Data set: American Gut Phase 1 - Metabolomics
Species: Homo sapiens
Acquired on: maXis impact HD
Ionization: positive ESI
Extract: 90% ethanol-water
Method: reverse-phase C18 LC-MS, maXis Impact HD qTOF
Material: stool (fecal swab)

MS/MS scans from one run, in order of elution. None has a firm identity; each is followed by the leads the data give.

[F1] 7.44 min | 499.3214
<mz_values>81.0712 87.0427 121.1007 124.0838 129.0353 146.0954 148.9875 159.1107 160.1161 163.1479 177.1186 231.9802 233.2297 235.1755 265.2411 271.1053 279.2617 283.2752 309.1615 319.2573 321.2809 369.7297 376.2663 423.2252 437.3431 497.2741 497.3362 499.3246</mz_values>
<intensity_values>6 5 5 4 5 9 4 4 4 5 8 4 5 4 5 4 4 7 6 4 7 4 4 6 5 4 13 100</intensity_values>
Mass differences fit C6H12O6 to 319.2573. Fragments with one fitting formula: 163.1479 C12H19+, 146.0954 C10H12N+, 121.1007 C9H13+.

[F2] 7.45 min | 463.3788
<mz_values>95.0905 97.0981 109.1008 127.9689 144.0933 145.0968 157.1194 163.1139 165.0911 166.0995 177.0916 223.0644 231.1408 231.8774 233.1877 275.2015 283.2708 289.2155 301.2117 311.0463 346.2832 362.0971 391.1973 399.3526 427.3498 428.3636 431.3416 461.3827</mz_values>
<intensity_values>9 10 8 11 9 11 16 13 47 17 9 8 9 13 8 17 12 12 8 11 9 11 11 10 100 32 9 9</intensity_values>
Best ion formula, uncertain: C29H51O4+. Some main peaks are unassigned, so the spectrum may be mixed.

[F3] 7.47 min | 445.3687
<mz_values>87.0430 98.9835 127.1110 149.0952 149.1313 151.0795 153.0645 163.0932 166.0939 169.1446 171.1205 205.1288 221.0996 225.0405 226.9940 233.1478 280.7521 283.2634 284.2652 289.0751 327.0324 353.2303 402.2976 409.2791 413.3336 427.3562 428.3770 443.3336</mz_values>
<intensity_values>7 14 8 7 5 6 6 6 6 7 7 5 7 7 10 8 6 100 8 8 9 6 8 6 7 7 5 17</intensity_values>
Best ion formula, uncertain: C29H49O3+. (p = 0.60)

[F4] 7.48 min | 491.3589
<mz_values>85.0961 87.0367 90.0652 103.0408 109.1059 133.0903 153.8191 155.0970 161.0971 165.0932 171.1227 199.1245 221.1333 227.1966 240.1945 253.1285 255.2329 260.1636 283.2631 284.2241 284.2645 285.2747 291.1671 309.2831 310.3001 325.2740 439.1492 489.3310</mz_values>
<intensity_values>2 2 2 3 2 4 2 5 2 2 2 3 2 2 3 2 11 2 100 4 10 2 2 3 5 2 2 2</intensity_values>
Tentatively CCCCCCCCCCCCCCCC(=O)OCCOCCOCCOCCOCC(=O)O or a related isomer (C26H50O8, [M+H]+). This scan alone may not settle the call. (p = 0.67).
Candidates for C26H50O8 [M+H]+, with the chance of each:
- CCCCCCCCCCCCCCCC(=O)OCCOCCOCCOCCOCC(=O)O, p=67%
- none of these, p=33%

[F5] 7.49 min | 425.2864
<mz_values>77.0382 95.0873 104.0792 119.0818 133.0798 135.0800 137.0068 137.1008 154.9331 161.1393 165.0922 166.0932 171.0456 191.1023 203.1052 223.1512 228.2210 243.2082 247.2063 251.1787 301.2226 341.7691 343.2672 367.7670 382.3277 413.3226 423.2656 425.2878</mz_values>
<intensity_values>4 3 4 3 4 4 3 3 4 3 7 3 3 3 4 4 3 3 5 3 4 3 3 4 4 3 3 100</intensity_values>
Best ion formula, uncertain: C22H42NaO6+. This scan alone may not settle the call.

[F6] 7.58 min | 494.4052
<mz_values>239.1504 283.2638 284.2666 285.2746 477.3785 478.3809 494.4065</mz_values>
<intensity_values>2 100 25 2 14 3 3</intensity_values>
Mass differences fit NH3 to 477.3785. Composition C26H56NO7+; not identified further. Some main peaks are unassigned, so the spectrum may be mixed.

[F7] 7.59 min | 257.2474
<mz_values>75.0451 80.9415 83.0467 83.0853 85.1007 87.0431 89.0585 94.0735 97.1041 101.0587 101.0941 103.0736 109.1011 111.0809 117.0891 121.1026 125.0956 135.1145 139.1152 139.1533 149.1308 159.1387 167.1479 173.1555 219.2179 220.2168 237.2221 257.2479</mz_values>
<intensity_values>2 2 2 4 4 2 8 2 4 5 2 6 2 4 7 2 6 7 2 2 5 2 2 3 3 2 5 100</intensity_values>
Composition C16H33O2+; not identified further.

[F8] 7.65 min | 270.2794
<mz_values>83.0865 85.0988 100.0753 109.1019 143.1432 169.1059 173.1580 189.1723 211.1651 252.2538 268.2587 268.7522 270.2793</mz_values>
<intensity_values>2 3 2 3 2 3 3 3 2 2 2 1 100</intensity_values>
Best ion formula, uncertain: C17H36NO+. This scan alone may not settle the call.

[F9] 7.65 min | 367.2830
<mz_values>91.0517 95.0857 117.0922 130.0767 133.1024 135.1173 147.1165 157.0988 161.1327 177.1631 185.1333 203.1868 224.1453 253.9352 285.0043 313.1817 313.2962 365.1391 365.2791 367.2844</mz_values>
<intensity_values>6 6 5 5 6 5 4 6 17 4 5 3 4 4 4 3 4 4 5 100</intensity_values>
Fragments with one fitting formula: 161.1327 C12H17+, 135.1173 C10H15+, 95.0857 C7H11+.

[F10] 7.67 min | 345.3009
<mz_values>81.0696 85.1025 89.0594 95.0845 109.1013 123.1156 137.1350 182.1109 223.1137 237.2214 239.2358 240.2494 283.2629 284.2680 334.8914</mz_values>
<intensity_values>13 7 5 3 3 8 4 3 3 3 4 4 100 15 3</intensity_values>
[M+H]+ of C20H40O4; probably 2-(2-hydroxyethoxy)ethyl hexadecanoate, CCCCCCCCCCCCCCCC(=O)OCCOCCO or a near isomer. Likely class: Fatty Acyls. (p = 0.78).
Candidates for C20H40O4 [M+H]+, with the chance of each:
- 2-(2-hydroxyethoxy)ethyl hexadecanoate, CCCCCCCCCCCCCCCC(=O)OCCOCCO, p=78%
- none of these, p=22%

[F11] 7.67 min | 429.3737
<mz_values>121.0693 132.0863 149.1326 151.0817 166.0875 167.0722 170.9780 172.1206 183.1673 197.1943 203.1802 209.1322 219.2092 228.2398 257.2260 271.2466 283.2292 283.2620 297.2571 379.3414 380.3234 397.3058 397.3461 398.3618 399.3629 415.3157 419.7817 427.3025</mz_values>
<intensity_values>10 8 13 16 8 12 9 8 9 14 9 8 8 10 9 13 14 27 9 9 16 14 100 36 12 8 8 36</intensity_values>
Mass differences fit CH4O to 397.3461. Best ion formula, uncertain: C29H49O2+.

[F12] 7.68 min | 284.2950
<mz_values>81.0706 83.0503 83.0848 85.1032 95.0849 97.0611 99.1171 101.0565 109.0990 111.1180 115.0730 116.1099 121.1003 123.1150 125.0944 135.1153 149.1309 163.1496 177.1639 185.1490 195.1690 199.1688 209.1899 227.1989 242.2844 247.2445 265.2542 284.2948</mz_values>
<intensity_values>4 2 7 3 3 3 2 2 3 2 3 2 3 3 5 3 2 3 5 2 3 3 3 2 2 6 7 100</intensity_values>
Mass differences fit C2H2O to 242.2844. Best ion formula, uncertain: C18H38NO+.

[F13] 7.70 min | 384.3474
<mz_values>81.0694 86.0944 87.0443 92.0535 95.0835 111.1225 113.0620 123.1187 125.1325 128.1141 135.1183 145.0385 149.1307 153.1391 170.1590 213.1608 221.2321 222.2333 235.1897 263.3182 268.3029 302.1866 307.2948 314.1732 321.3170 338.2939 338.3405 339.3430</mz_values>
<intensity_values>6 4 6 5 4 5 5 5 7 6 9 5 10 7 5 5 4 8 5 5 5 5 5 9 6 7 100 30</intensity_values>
Mass differences fit CH2O2 to 338.3405. Likely formula C23H45NO3 ([M+H]+, ion C23H46NO3+). (p = 0.72)

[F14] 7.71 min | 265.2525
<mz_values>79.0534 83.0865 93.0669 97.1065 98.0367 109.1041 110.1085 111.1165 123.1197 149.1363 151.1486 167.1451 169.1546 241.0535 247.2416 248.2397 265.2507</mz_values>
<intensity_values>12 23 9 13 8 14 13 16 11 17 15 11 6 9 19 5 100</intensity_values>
Mass differences fit H2O to 247.2416. Composition C18H33O+; not identified further.

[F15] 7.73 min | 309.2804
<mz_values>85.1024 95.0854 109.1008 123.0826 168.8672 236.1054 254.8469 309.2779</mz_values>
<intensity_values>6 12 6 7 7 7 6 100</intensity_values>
Best ion formula, uncertain: C20H37O2+. This scan alone may not settle the call.

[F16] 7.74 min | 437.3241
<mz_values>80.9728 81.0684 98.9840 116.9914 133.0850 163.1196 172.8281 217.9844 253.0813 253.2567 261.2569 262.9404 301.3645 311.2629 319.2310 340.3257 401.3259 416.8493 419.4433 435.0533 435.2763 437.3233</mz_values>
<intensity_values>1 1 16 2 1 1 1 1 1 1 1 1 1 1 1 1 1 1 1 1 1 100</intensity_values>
Best ion formula, uncertain: C24H46NaO5+. Another ion of the same compound would help confirm this. (p = 0.68)

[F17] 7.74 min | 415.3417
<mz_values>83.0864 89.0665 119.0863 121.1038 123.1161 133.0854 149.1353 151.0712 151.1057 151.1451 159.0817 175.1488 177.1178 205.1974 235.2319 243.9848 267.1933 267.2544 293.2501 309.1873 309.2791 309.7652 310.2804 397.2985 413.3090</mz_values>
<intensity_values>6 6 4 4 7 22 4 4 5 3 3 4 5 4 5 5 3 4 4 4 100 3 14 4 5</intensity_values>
Likely formula C24H46O5 ([M+H]+, ion C24H47O5+). Likely class: Fatty Acyls. (p = 0.83).
Candidates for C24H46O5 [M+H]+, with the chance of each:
- 2-[2-(2-hydroxyethoxy)ethoxy]ethyl (Z)-octadec-9-enoate, CCCCCCCCC=CCCCCCCCC(=O)OCCOCCOCCO, p=38%
- CCCCCCCCC=CCCCCCCCC(=O)OCCC(CO)(CO)CO, p=5%
- CCCCC=CC=CCCCCCCCCOCCOCCOCCOCCO, p=4%
- none of these, p=53%

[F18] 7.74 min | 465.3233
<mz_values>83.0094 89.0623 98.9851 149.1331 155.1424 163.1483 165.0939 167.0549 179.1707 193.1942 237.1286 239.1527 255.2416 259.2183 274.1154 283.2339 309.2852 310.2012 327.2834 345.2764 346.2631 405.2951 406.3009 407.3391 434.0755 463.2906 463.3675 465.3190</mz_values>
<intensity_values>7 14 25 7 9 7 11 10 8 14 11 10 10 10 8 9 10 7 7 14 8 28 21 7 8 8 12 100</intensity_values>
Best ion formula, uncertain: C27H45O6+. This scan alone may not settle the call.

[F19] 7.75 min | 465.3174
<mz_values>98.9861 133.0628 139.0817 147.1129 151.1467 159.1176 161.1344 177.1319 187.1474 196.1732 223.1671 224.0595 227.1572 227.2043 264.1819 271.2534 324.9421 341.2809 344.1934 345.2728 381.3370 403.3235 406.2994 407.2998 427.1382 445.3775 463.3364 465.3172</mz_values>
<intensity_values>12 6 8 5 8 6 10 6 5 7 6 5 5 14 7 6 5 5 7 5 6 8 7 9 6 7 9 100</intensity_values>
Best ion formula, uncertain: C25H46NaO6+. This scan alone may not settle the call.
